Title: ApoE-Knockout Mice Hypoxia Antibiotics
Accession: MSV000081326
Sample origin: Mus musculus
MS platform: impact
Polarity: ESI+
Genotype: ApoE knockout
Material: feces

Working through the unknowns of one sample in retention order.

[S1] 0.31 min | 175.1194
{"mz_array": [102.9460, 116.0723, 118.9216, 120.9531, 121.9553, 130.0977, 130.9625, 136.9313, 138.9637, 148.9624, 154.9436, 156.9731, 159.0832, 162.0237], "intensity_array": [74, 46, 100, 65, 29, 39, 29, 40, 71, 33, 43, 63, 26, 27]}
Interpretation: Ion formula probably C6H15N4O2+. This spectrum alone may not be enough to confirm it. Some main peaks are unassigned, so the spectrum may be mixed.

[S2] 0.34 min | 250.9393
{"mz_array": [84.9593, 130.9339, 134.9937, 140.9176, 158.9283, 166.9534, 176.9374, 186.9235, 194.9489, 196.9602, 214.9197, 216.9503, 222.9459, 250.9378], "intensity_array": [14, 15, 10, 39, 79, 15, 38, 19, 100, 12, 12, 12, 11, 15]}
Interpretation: Reads as inorganic or metal-containing ion. (p = 0.80)

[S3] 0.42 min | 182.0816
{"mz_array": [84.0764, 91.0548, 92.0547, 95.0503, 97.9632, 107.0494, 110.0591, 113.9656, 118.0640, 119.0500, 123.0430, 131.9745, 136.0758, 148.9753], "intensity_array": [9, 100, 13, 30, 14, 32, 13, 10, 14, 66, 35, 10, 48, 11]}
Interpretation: Likely Tyrosine, NC(Cc1ccc(O)cc1)C(=O)O (C9H11NO3, [M+H]+). Class: Carboxylic acids and derivatives. A better scan would help confirm this. (p = 0.83).
Ranked candidates for C9H11NO3 [M+H]+: 83% Tyrosine, NC(Cc1ccc(O)cc1)C(=O)O; 17% not listed
Annotated peaks: 91.0548: C7H7+ benzyl/tropylium; 107.0494: C7H7O+ hydroxybenzyl; 119.0500: C8H7O+ (loss of CH5NO2); 136.0758: C8H10NO+ tyrosine immonium

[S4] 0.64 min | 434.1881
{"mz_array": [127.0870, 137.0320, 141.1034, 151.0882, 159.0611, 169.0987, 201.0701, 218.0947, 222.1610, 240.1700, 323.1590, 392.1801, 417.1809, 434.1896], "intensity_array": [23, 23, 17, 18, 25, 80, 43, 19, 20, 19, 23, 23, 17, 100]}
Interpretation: C17H32N5O4S2+; most likely C17H31N5O4S2 as [M+H]+. No structure assigned. A better scan would help confirm this. (p = 0.79).
Annotated peaks: 127.0870: C6H11N2O+; 141.1034: C7H13N2O+; 218.0947: C13H14O3+•; 222.1610: C12H20N3O+; 240.1700: C12H22N3O2+; 434.1896: C17H32N5O4S2+ (precursor)

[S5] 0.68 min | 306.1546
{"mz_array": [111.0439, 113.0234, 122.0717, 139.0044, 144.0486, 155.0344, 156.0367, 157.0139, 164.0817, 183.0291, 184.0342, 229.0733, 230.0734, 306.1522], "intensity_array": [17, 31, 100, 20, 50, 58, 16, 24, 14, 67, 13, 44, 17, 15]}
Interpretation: Ion formula probably C13H24NO7+. A better scan would help confirm this.

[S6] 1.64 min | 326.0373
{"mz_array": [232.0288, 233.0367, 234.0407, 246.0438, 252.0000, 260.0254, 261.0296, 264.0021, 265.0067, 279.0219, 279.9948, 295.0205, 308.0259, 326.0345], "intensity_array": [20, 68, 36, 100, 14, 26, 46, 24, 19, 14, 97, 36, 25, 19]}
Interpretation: Likely Urothion, CSc1c(C(O)CO)sc2nc3nc(N)[nH]c(=O)c3nc12 (C11H11N5O3S2, [M+H]+). (p = 0.76).
Ranked candidates for C11H11N5O3S2 [M+H]+: 76% Urothion, CSc1c(C(O)CO)sc2nc3nc(N)[nH]c(=O)c3nc12; 24% not listed
Annotated peaks: 232.0288: C9H6N5OS+ (loss of C2H6O2S); 233.0367: C9H7N5OS+•; 246.0438: C10H8N5OS+ (loss of CH4O2S); 252.0000: C8H6N5OS2+ (loss of C3H6O2); 279.9948: C9H6N5O2S2+ (loss of C2H6O); 295.0205: C10H9N5O2S2+•; 308.0259: C11H10N5O2S2+ (loss of H2O); 326.0345: C11H12N5O3S2+ (precursor)

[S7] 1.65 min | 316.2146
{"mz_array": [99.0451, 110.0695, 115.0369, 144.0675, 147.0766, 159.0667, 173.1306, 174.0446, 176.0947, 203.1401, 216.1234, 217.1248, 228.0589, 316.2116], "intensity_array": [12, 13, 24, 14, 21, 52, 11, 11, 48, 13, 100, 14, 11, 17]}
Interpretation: No confident match or formula.

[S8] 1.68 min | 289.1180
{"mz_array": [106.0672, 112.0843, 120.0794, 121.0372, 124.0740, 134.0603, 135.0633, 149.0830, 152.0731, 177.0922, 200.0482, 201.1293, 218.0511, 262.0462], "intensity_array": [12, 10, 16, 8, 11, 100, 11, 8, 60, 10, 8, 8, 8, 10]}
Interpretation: C15H17N2O4+; most likely C15H16N2O4 as [M+H]+. No structure assigned.

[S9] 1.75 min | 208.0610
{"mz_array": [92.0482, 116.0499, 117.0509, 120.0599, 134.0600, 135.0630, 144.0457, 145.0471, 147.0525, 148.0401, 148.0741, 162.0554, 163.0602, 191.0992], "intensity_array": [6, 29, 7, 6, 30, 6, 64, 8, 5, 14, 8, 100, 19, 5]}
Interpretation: Composition C10H10NO4+; not identified further. A better scan would help confirm this. (p = 0.98).
Ranked candidates for C10H9NO4 [M+H]+: 7% JS-1, O=C(O)C1Cc2cc(O)c(O)cc2C=N1; 3% 2-methyl-5,6-dioxo-1,3-dihydroindole-2-carboxylic acid, CC1(C(=O)O)CC2=CC(=O)C(=O)C=C2N1; 90% not listed
Annotated peaks: 116.0499: C8H6N+ (loss of C2H4O4); 134.0600: C8H8NO+ (loss of C2H2O3); 148.0401: C8H6NO2+ (loss of C2H4O2); 162.0554: C9H8NO2+ (loss of CH2O2)

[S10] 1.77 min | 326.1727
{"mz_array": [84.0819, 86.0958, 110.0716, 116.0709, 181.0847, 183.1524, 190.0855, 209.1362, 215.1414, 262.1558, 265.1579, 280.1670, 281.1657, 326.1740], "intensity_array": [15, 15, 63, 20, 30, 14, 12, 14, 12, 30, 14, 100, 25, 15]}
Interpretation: Precursor loses CH2O2 to 280.1670. Low-mass fragments fit 116.0709 C5H10NO2+, 86.0958 C5H12N+.

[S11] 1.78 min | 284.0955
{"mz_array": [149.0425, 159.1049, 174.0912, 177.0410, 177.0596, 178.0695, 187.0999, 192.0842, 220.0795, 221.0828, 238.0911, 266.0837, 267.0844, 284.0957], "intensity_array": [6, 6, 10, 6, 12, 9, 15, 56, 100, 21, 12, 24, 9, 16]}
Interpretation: C13H18NO4S+; most likely C13H17NO4S as [M+H]+. No structure assigned. (p = 0.89).
Annotated peaks: 149.0425: C9H9S+; 174.0912: C11H12NO+; 178.0695: C10H12NS+; 187.0999: C12H13NO+•; 192.0842: C11H14NS+ (loss of C2H4O4); 220.0795: C12H14NOS+ (loss of CH2O2 + H2O); 238.0911: C12H16NO2S+ (loss of CH2O2); 266.0837: C13H16NO3S+ (loss of H2O); 284.0957: C13H18NO4S+ (precursor)

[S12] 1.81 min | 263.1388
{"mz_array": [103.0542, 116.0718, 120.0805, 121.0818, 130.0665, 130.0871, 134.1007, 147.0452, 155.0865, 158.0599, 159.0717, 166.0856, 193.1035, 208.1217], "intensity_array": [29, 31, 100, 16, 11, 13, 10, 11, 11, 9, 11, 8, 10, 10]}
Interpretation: C14H19N2O3+; most likely C14H18N2O3 as [M+H]+. No structure assigned. Class: Carboxylic acids and derivatives. (p = 0.82).
Annotated peaks: 103.0542: C8H7+; 120.0805: C8H10N+; 130.0871: C6H12NO2+; 155.0865: C12H11+; 158.0599: C10H8NO+; 166.0856: C9H12NO2+ (loss of C5H7NO)

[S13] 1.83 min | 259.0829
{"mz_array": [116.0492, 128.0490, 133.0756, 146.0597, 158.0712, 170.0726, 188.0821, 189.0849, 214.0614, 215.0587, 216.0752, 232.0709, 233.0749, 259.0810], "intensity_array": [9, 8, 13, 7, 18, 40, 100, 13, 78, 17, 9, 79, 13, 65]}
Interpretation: Precursor loses CH3NO to 214.0614. Low-mass fragments fit 158.0712 C9H8N3+, 133.0756 C8H9N2+, 128.0490 C9H6N+, 116.0492 C8H6N+. Ranked ion formulas (unconfirmed): C12H11N4O3+ (score 0.22, explains 71%). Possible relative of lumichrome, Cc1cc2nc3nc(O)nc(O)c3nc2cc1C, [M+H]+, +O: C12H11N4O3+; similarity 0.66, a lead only.

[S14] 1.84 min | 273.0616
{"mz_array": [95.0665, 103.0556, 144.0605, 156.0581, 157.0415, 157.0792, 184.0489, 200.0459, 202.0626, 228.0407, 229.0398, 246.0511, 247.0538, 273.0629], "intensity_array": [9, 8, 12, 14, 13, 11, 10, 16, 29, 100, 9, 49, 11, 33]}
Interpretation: Ion formula probably C12H9N4O4+. (p = 0.52).
Ranked candidates for C12H8N4O4 [M+H]+: 16% NC(=O)c1ncn2c(C(=O)O)cc(-c3ccco3)nc12; 8% N#Cc1cnn(-c2cc(C(=O)O)cc(C(=O)O)c2)c1N; 5% 7-methyl-2,4-dioxo-1H-benzo[g]pteridine-8-carboxylic acid, Cc1cc2nc3c(=O)[nH]c(=O)[nH]c3nc2cc1C(=O)O; 3% 10-methyl-2,4-dioxobenzo[g]pteridine-7-carboxylic acid, Cn1c2nc(=O)[nH]c(=O)c-2nc2cc(C(=O)O)ccc21; 68% not listed
Annotated peaks: 200.0459: C10H6N3O2+ (loss of C2H3NO2); 228.0407: C11H6N3O3+ (loss of CH3NO); 246.0511: C11H8N3O4+ (loss of HCN); 273.0629: C12H9N4O4+ (precursor)

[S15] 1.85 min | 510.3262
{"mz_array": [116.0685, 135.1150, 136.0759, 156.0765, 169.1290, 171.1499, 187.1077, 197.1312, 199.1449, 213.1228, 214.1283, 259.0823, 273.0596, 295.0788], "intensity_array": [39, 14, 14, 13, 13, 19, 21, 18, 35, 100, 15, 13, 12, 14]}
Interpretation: Tentatively CC(C)C(N)C(=O)NC(C(=O)NC(C(=O)N1CCCC1C(=O)N1CCCC1C(=O)O)C(C)C)C(C)C or a related isomer (C25H43N5O6, [M+H]+). A better scan would help confirm this. (p = 0.59).
Ranked candidates for C25H43N5O6 [M+H]+: 59% CC(C)C(N)C(=O)NC(C(=O)NC(C(=O)N1CCCC1C(=O)N1CCCC1C(=O)O)C(C)C)C(C)C; 41% not listed
Annotated peaks: 136.0759: C8H10NO+; 156.0765: C6H10N3O2+; 171.1499: C9H19N2O+; 187.1077: C8H15N2O3+; 199.1449: C10H19N2O2+; 213.1228: C10H17N2O3+; 259.0823: C12H11N4O3+; 295.0788: C12H13N3O6+•
